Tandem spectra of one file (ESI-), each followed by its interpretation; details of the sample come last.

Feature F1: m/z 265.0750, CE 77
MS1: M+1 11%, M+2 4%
[(56.5794,27) (59.0140,100)(C2H3O2-) (63.3985,27) (95.6609,22) (96.0045,23)(C5H4S-•) (96.9601,51)(HO4S-)]
Annotation: Ion C10H17O6S-, likely [M-H]- of C10H18O6S; structure open. Eluted at 15.1 min.

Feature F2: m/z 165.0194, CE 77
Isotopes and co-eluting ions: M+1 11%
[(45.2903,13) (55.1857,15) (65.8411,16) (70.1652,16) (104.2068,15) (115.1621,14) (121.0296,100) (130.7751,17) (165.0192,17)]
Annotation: The ion is C8H5O4-. This scan alone may not settle the call. Eluted at 15.1 min.

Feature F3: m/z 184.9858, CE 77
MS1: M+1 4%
[(45.6072,7) (47.6020,7) (50.5518,7) (56.8109,8) (57.4367,7) (58.7670,7) (70.9573,8) (72.2915,9) (78.9591,100)(O3P-) (92.4702,8) (96.9696,72)(H2O4P- loss of C3H4O3) (114.6959,7) (116.4243,7) (117.7698,7) (131.1900,8) (131.4360,7)]
Annotation: [M-H]- of C3H7O7P; a weak lead is 3-phosphoglyceric acid, O=C(O)C(O)COP(=O)(O)O or something close to it. Eluted at 15.1 min.
Ranked candidates for C3H7O7P [M-H]-: 3-phosphoglyceric acid, O=C(O)C(O)COP(=O)(O)O: 0.48; 2-phosphoglyceric acid, O=C(O)C(CO)OP(=O)(O)O: 0.25; (3-hydroperoxy-2-oxopropyl) dihydrogen phosphate, O=C(COO)COP(=O)(O)O: 0.05; none of these: 0.22

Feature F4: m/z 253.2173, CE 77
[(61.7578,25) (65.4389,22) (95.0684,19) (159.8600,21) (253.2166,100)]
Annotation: The ion is C16H29O2-. This scan alone may not settle the call. The spectrum may be mixed. Eluted at 15.2 min.

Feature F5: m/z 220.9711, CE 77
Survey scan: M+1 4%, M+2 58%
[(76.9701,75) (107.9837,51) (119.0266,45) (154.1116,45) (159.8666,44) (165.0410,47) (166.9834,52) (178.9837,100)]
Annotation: Likely inorganic or metal-containing ion. Eluted at 15.2 min.

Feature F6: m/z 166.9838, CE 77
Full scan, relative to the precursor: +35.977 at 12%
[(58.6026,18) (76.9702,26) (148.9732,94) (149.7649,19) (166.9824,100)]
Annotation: Likely inorganic or metal-containing ion. Eluted at 15.2 min.

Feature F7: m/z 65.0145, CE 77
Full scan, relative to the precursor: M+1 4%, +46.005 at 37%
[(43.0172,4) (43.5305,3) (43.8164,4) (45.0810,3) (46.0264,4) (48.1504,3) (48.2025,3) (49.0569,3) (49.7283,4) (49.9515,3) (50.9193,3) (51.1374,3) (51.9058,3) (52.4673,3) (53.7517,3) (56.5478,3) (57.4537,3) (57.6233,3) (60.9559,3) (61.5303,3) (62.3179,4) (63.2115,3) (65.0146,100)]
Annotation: Ion C3HN2-, likely [M-H]- of C3H2N2; structure open. Eluted at 15.2 min.

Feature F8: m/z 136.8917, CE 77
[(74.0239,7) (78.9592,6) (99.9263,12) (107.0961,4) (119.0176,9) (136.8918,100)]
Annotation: Likely inorganic or metal-containing ion. This scan alone may not settle the call. The spectrum may be mixed. Eluted at 15.2 min.

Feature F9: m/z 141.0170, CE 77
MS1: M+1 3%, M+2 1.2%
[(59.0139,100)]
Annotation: Reads as salt cluster ion (C4H6O4Na-). This scan alone may not settle the call. Eluted at 15.2 min.

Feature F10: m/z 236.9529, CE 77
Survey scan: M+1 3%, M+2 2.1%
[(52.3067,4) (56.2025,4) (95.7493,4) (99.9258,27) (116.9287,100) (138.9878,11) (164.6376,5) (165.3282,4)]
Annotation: Likely inorganic or metal-containing ion. Eluted at 15.2 min.

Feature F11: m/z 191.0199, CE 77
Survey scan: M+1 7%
[(77.0281,11) (85.0298,40)(C4H5O2-) (87.0089,67)(C3H3O3-) (101.8842,11) (111.0088,100)(C5H3O3- loss of CH4O4)]
Annotation: Likely Citric acid, O=C(O)CC(O)(CC(=O)O)C(=O)O or a close isomer (C6H8O7, [M-H]-). Likely class: Carboxylic acids and derivatives. Eluted at 15.2 min.
Ranked candidates for C6H8O7 [M-H]-: Citric acid, O=C(O)CC(O)(CC(=O)O)C(=O)O: 0.44; none of these: 0.56

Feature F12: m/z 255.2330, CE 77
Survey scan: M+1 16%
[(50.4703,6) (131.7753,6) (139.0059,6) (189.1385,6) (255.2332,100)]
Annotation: Ion formula probably C16H31O2-. This scan alone may not settle the call. Eluted at 15.2 min.

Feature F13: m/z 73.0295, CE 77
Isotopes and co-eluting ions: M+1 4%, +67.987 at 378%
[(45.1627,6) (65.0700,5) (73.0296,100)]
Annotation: Ion formula probably C3H5O2-. This scan alone may not settle the call. Eluted at 15.2 min.

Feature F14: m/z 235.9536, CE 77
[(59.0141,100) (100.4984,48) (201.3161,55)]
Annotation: Likely inorganic or metal-containing ion. This scan alone may not settle the call. Eluted at 15.2 min.

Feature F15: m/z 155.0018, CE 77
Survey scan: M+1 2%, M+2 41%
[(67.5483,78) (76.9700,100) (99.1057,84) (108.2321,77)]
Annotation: The ion is C3H7O5S-. This scan alone may not settle the call. Eluted at 15.2 min.

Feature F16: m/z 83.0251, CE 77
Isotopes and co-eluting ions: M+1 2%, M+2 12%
[(41.0146,42) (41.9986,6)(CNO- loss of C2H3N) (54.7642,6) (83.0253,100)(C3H3N2O- precursor)]
Annotation: Ion C3H3N2O-, likely [M-H]- of C3H4N2O; structure open. Eluted at 15.2 min.
Ranked candidates for C3H4N2O [M-H]-: N-cyanoacetamide, CC(=O)NC#N: 0.35; none of these: 0.65

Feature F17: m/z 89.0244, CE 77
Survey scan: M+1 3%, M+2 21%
[(43.0190,54)(C2H3O- loss of CH2O2) (58.6519,10) (89.0245,100)(C3H5O3- precursor)]
Annotation: The ion is C3H5O3-. This scan alone may not settle the call. Eluted at 15.2 min.

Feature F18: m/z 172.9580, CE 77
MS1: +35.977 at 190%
[(42.6309,4) (43.6088,5) (74.2134,3) (76.9701,25)(CHO2S- loss of CH4O3S) (116.3550,4) (131.6750,4) (136.9364,5)(C2HO3S2- loss of 2 H2O) (154.9476,100)(C2H3O4S2- loss of H2O)]
Annotation: Ion formula probably C2H5O5S2-. This scan alone may not settle the call. Eluted at 15.2 min.

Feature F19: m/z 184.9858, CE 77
[(58.0722,13) (67.0592,12) (78.9590,100)(O3P-) (92.9201,12) (96.9700,73)(H2O4P- loss of C3H4O3) (112.0459,12)]
Annotation: [M-H]- of C3H7O7P; best candidate, uncertain: 3-phosphoglyceric acid, O=C(O)C(O)COP(=O)(O)O. Eluted at 15.2 min.
Ranked candidates for C3H7O7P [M-H]-: 3-phosphoglyceric acid, O=C(O)C(O)COP(=O)(O)O: 0.53; 2-phosphoglyceric acid, O=C(O)C(CO)OP(=O)(O)O: 0.10; none of these: 0.37

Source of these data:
MS platform: Thermo Orbitrap Exploris 240
Run type: pooled QC
Run details: material: Bacterial cells
Study: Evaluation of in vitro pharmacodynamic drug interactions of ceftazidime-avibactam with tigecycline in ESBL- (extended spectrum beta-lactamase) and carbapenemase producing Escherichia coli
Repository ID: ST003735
